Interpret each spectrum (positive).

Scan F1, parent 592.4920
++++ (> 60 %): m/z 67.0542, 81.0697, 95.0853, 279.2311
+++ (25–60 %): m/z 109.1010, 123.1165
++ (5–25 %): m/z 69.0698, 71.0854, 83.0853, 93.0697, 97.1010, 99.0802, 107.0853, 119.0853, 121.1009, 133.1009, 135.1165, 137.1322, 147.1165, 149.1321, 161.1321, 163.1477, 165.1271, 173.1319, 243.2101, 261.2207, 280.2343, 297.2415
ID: C36H66NO5+; most likely C36H62O5 as [M+NH4]+. No structure assigned. (p = 0.89). It comes off at 581 s.
Peaks: 67.0542: C5H7+; 69.0698: C5H9+; 71.0854: C5H11+; 81.0697: C6H9+; 83.0853: C6H11+; 93.0697: C7H9+; 95.0853: C7H11+; 97.1010: C7H13+; 99.0802: C6H11O+; 107.0853: C8H11+; 109.1010: C8H13+; 119.0853: C9H11+; 123.1165: C9H15+; 135.1165: C10H15+; 137.1322: C10H17+; 147.1165: C11H15+; 149.1321: C11H17+; 161.1321: C12H17+; 163.1477: C12H19+; 165.1271: C11H17O+; 173.1319: C13H17+; 243.2101: C18H27+; 261.2207: C18H29O+; 279.2311: C18H31O2+; 297.2415: C18H33O3+

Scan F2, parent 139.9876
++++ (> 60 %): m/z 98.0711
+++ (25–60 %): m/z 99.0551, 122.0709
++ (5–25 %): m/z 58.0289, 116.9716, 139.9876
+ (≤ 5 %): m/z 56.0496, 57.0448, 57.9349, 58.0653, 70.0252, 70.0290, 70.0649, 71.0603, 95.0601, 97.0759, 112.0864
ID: No confident match or formula. It comes off at 599 s.

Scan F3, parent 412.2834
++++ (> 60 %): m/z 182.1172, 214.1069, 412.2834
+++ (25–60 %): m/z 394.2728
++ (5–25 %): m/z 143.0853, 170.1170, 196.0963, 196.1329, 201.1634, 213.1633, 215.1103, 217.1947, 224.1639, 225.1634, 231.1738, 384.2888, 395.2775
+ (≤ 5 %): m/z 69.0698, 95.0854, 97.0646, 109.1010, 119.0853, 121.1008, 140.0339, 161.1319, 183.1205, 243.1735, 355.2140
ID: Ion formula C26H38NO3+; adduct and structure open. (p = 0.99). It comes off at 602 s.
Peaks: 95.0854: C7H11+; 97.0646: C6H9O+; 119.0853: C9H11+; 143.0853: C11H11+; 170.1170: C9H16NO2+; 182.1172: C10H16NO2+; 196.0963: C10H14NO3+; 196.1329: C11H18NO2+; 201.1634: C15H21+; 213.1633: C16H21+ (loss of C10H17NO3); 217.1947: C16H25+ (loss of C10H13NO3); 224.1639: C13H22NO2+ (loss of C13H16O); 225.1634: C17H21+ (loss of C9H17NO3); 231.1738: C16H23O+ (loss of C10H15NO2); 243.1735: C17H23O+ (loss of C9H15NO2); 384.2888: C25H38NO2+ (loss of CO); 394.2728: C26H36NO2+ (loss of H2O); 412.2834: C26H38NO3+ precursor

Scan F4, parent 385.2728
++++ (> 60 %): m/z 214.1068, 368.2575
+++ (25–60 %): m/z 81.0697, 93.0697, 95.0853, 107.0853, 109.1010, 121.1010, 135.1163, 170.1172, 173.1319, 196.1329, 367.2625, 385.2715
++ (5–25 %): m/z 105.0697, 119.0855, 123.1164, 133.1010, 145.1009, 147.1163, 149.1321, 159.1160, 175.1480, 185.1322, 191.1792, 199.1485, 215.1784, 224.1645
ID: Ion formula C25H37O3+; adduct and structure open. (p = 0.93). It comes off at 586 s.
Peaks: 81.0697: C6H9+; 93.0697: C7H9+; 95.0853: C7H11+; 105.0697: C8H9+; 107.0853: C8H11+; 109.1010: C8H13+; 119.0855: C9H11+; 123.1164: C9H15+; 135.1163: C10H15+; 145.1009: C11H13+; 147.1163: C11H15+; 149.1321: C11H17+; 159.1160: C12H15+; 173.1319: C13H17+; 175.1480: C13H19+; 185.1322: C14H17+; 191.1792: C14H23+ (loss of C11H14O3); 199.1485: C15H19+ (loss of C10H18O3); 215.1784: C16H23+ (loss of C9H14O3); 367.2625: C25H35O2+ (loss of H2O); 385.2715: C25H37O3+ precursor

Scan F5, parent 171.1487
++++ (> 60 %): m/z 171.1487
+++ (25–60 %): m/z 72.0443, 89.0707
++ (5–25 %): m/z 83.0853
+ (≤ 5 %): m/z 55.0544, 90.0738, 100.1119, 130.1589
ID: C9H19N2O+; most likely C9H18N2O as [M+H]+. No structure assigned. (p = 0.90). It comes off at 593 s.
Peaks: 72.0443: C3H6NO+ (loss of C6H13N); 83.0853: C6H11+ (loss of C3H8N2O); 89.0707: C3H9N2O+ (loss of C6H10); 100.1119: C6H14N+ (loss of C3H5NO); 171.1487: C9H19N2O+ precursor
Candidates for C9H18N2O [M+H]+, with the chance of each: 3-Cyclohexyl-1,1-dimethylurea, CN(C)C(=O)NC1CCCCC1, p=0.28; none of these, p=0.72

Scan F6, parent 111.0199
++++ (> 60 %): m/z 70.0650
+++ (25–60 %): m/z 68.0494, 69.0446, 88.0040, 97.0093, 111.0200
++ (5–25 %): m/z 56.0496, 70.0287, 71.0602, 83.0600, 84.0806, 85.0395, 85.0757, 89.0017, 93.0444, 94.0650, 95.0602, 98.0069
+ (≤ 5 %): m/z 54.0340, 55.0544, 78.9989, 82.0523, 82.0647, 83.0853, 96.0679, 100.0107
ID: Unknown. It comes off at 595 s.

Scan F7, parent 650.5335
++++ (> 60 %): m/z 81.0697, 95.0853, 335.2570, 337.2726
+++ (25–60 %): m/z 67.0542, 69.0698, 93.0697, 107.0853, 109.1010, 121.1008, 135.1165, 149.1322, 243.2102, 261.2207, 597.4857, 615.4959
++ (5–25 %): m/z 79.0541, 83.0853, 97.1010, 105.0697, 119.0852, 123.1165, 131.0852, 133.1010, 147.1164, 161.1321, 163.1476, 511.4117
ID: Best ion formula, uncertain: C39H72NO6+. It comes off at 593 s.
Peaks: 67.0542: C5H7+; 69.0698: C5H9+; 79.0541: C6H7+; 81.0697: C6H9+; 83.0853: C6H11+; 93.0697: C7H9+; 95.0853: C7H11+; 97.1010: C7H13+; 105.0697: C8H9+; 107.0853: C8H11+; 109.1010: C8H13+; 119.0852: C9H11+; 123.1165: C9H15+; 131.0852: C10H11+; 135.1165: C10H15+; 147.1164: C11H15+; 149.1322: C11H17+; 161.1321: C12H17+; 163.1476: C12H19+; 243.2102: C18H27+; 261.2207: C18H29O+; 335.2570: C21H35O3+; 337.2726: C21H37O3+; 597.4857: C39H65O4+ (loss of 2 H2O + NH3); 615.4959: C39H67O5+ (loss of H2O + NH3)

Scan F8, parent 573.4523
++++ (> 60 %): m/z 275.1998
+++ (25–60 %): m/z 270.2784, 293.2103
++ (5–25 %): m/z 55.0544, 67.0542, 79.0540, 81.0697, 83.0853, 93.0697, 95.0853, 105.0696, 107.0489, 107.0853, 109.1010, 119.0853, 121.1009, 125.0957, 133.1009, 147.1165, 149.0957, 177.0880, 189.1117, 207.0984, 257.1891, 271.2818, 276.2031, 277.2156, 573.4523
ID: Fragments with one fitting formula: 149.0957 C10H13O+, 147.1165 C11H15+, 125.0957 C8H13O+, 119.0853 C9H11+, 109.1010 C8H13+, 107.0853 C8H11+, 107.0489 C7H7O+, 105.0696 C8H9+, 95.0853 C7H11+, 93.0697 C7H9+, 83.0853 C6H11+, 81.0697 C6H9+, 79.0540 C6H7+, 67.0542 C5H7+, 55.0544 C4H7+. It comes off at 577 s.

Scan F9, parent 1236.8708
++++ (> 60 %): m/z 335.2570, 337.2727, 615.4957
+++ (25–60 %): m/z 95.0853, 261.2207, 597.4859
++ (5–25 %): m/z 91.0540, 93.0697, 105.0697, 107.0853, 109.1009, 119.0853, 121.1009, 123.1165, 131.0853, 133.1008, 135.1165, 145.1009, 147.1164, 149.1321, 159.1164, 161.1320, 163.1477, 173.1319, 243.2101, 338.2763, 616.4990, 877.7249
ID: Fragments with one fitting formula: 173.1319 C13H17+, 163.1477 C12H19+, 161.1320 C12H17+, 159.1164 C12H15+, 149.1321 C11H17+, 147.1164 C11H15+, 145.1009 C11H13+, 135.1165 C10H15+, 131.0853 C10H11+, 123.1165 C9H15+, 119.0853 C9H11+, 109.1009 C8H13+, 107.0853 C8H11+, 105.0697 C8H9+, 95.0853 C7H11+, 93.0697 C7H9+, 91.0540 C7H7+. It comes off at 574 s.

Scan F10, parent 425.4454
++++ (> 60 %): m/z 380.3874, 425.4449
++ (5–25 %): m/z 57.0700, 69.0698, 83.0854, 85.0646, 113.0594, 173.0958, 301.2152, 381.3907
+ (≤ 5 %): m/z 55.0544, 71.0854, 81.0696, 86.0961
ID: Tentatively N-[3-(dimethylamino)propyl]docosanamide, CCCCCCCCCCCCCCCCCCCCCC(=O)NCCCN(C)C or a related isomer (C27H56N2O, [M+H]+). (p = 0.62). It comes off at 599 s.
Peaks: 57.0700: C4H9+; 69.0698: C5H9+; 83.0854: C6H11+; 85.0646: C5H9O+; 380.3874: C25H50NO+ (loss of C2H7N); 425.4449: C27H57N2O+ precursor
Candidates for C27H56N2O [M+H]+, with the chance of each: N-[3-(dimethylamino)propyl]docosanamide, CCCCCCCCCCCCCCCCCCCCCC(=O)NCCCN(C)C, p=0.62; none of these, p=0.38

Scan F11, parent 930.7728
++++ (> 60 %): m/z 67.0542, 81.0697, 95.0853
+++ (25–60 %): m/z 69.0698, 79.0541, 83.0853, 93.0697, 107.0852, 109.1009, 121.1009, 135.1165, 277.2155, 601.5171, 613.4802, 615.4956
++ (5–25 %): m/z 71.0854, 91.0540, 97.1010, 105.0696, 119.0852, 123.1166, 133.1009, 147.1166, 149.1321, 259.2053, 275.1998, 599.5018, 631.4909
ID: C57H104NO8+; most likely C57H100O8 as [M+NH4]+. No structure assigned. (p = 0.87). It comes off at 596 s.
Peaks: 67.0542: C5H7+; 69.0698: C5H9+; 71.0854: C5H11+; 79.0541: C6H7+; 81.0697: C6H9+; 83.0853: C6H11+; 91.0540: C7H7+; 93.0697: C7H9+; 95.0853: C7H11+; 97.1010: C7H13+; 105.0696: C8H9+; 107.0852: C8H11+; 109.1009: C8H13+; 119.0852: C9H11+; 123.1166: C9H15+; 135.1165: C10H15+; 147.1166: C11H15+; 149.1321: C11H17+; 259.2053: C18H27O+; 275.1998: C18H27O2+; 277.2155: C18H29O2+; 599.5018: C39H67O4+; 601.5171: C39H69O4+; 613.4802: C39H65O5+; 615.4956: C39H67O5+; 631.4909: C39H67O6+

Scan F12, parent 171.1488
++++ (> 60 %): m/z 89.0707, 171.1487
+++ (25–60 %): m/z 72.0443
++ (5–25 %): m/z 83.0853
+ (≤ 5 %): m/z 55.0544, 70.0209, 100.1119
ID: C9H19N2O+; most likely C9H18N2O as [M+H]+. No structure assigned. (p = 0.90). It comes off at 606 s.
Peaks: 72.0443: C3H6NO+ (loss of C6H13N); 83.0853: C6H11+ (loss of C3H8N2O); 89.0707: C3H9N2O+ (loss of C6H10); 171.1487: C9H19N2O+ precursor
Candidates for C9H18N2O [M+H]+, with the chance of each: 3-Cyclohexyl-1,1-dimethylurea, CN(C)C(=O)NC1CCCCC1, p=0.28; none of these, p=0.72

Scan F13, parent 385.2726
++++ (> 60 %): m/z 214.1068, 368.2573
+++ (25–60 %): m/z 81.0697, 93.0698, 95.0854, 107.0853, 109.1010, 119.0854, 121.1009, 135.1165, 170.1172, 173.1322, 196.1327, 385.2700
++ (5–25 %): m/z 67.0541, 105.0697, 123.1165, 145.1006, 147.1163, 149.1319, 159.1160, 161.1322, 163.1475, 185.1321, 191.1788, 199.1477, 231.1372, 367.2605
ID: Ion formula C25H37O3+; adduct and structure open. (p = 0.93). It comes off at 598 s.
Peaks: 67.0541: C5H7+; 81.0697: C6H9+; 93.0698: C7H9+; 95.0854: C7H11+; 105.0697: C8H9+; 107.0853: C8H11+; 109.1010: C8H13+; 119.0854: C9H11+; 123.1165: C9H15+; 135.1165: C10H15+; 145.1006: C11H13+; 147.1163: C11H15+; 149.1319: C11H17+; 159.1160: C12H15+; 161.1322: C12H17+; 163.1475: C12H19+; 173.1322: C13H17+; 185.1321: C14H17+; 191.1788: C14H23+ (loss of C11H14O3); 199.1477: C15H19+ (loss of C10H18O3); 231.1372: C15H19O2+ (loss of C10H18O); 385.2700: C25H37O3+ precursor

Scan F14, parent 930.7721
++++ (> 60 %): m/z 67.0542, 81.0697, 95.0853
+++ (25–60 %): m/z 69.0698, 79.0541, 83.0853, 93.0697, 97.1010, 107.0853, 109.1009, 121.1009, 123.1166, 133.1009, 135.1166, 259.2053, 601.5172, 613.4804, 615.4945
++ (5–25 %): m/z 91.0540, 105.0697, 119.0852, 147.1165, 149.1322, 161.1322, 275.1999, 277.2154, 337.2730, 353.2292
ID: C57H104NO8+; most likely C57H100O8 as [M+NH4]+. No structure assigned. (p = 0.87). It comes off at 574 s.
Peaks: 67.0542: C5H7+; 69.0698: C5H9+; 79.0541: C6H7+; 81.0697: C6H9+; 83.0853: C6H11+; 91.0540: C7H7+; 93.0697: C7H9+; 95.0853: C7H11+; 97.1010: C7H13+; 105.0697: C8H9+; 107.0853: C8H11+; 109.1009: C8H13+; 119.0852: C9H11+; 123.1166: C9H15+; 135.1166: C10H15+; 147.1165: C11H15+; 149.1322: C11H17+; 161.1322: C12H17+; 259.2053: C18H27O+; 275.1999: C18H27O2+; 277.2154: C18H29O2+; 337.2730: C21H37O3+; 601.5172: C39H69O4+; 613.4804: C39H65O5+

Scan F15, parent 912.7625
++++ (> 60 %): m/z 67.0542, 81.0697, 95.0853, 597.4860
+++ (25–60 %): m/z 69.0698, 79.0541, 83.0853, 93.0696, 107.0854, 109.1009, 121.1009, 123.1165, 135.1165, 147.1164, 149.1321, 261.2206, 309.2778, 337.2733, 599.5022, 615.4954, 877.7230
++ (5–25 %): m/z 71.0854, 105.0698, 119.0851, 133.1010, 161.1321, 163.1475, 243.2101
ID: Best ion formula, uncertain: C57H102NO7+. It comes off at 586 s.
Peaks: 67.0542: C5H7+; 69.0698: C5H9+; 71.0854: C5H11+; 79.0541: C6H7+; 81.0697: C6H9+; 83.0853: C6H11+; 93.0696: C7H9+; 95.0853: C7H11+; 105.0698: C8H9+; 107.0854: C8H11+; 109.1009: C8H13+; 119.0851: C9H11+; 123.1165: C9H15+; 135.1165: C10H15+; 147.1164: C11H15+; 149.1321: C11H17+; 161.1321: C12H17+; 163.1475: C12H19+; 243.2101: C18H27+; 261.2206: C18H29O+; 309.2778: C20H37O2+; 337.2733: C21H37O3+; 597.4860: C39H65O4+; 599.5022: C39H67O4+; 615.4954: C39H67O5+; 877.7230: C57H97O6+ (loss of H2O + NH3)

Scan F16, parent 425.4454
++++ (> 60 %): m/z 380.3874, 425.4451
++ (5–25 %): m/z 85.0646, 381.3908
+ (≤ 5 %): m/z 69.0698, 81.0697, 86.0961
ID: [M+H]+ of C27H56N2O; probably N-[3-(dimethylamino)propyl]docosanamide, CCCCCCCCCCCCCCCCCCCCCC(=O)NCCCN(C)C or a near isomer. (p = 0.72). It comes off at 586 s.
Peaks: 85.0646: C5H9O+; 380.3874: C25H50NO+ (loss of C2H7N); 425.4451: C27H57N2O+ precursor
Candidates for C27H56N2O [M+H]+, with the chance of each: N-[3-(dimethylamino)propyl]docosanamide, CCCCCCCCCCCCCCCCCCCCCC(=O)NCCCN(C)C, p=0.72; none of these, p=0.28

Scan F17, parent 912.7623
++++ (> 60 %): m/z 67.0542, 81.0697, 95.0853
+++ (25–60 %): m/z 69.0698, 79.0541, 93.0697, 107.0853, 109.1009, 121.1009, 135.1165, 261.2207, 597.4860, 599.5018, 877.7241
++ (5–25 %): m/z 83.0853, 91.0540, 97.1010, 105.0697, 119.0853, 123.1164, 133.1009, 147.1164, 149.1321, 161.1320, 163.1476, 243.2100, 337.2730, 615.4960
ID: Best ion formula, uncertain: C57H102NO7+. It comes off at 608 s.
Peaks: 67.0542: C5H7+; 69.0698: C5H9+; 79.0541: C6H7+; 81.0697: C6H9+; 83.0853: C6H11+; 91.0540: C7H7+; 93.0697: C7H9+; 95.0853: C7H11+; 97.1010: C7H13+; 105.0697: C8H9+; 107.0853: C8H11+; 109.1009: C8H13+; 119.0853: C9H11+; 123.1164: C9H15+; 135.1165: C10H15+; 147.1164: C11H15+; 149.1321: C11H17+; 161.1320: C12H17+; 163.1476: C12H19+; 243.2100: C18H27+; 261.2207: C18H29O+; 337.2730: C21H37O3+; 597.4860: C39H65O4+; 599.5018: C39H67O4+; 615.4960: C39H67O5+; 877.7241: C57H97O6+ (loss of H2O + NH3)

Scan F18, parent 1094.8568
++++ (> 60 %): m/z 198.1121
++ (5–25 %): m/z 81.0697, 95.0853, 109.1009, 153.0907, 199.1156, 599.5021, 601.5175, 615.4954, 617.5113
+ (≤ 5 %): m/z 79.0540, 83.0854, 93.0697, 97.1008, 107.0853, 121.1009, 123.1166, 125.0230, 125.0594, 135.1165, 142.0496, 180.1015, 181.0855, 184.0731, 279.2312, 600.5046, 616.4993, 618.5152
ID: Fragments with one fitting formula: 109.1009 C8H13+, 95.0853 C7H11+, 81.0697 C6H9+. It comes off at 587 s.

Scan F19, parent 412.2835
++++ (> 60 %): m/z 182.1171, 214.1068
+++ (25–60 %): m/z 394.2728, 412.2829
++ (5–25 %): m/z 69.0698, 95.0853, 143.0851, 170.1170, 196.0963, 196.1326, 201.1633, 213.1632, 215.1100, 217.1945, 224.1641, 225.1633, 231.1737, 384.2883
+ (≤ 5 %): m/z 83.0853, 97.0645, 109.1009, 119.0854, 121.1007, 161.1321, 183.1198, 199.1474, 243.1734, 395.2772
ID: Ion formula C26H38NO3+; adduct and structure open. Likely class: Prenol lipids. (p = 0.99). It comes off at 579 s.
Peaks: 69.0698: C5H9+; 83.0853: C6H11+; 95.0853: C7H11+; 109.1009: C8H13+; 119.0854: C9H11+; 143.0851: C11H11+; 170.1170: C9H16NO2+; 182.1171: C10H16NO2+; 196.0963: C10H14NO3+; 196.1326: C11H18NO2+; 199.1474: C15H19+; 201.1633: C15H21+; 213.1632: C16H21+ (loss of C10H17NO3); 217.1945: C16H25+ (loss of C10H13NO3); 224.1641: C13H22NO2+ (loss of C13H16O); 225.1633: C17H21+ (loss of C9H17NO3); 231.1737: C16H23O+ (loss of C10H15NO2); 243.1734: C17H23O+ (loss of C9H15NO2); 384.2883: C25H38NO2+ (loss of CO); 394.2728: C26H36NO2+ (loss of H2O); 412.2829: C26H38NO3+ precursor

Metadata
Species: Alternaria
MS platform: Q Exactive
This injection: method: C18 reverse phase, positive ESI, Q Exactive; material: fungal culture extract; extract: ethyl acetate; time: 3 weeks
Dataset: Chemical and Genetic Fungal Diversity
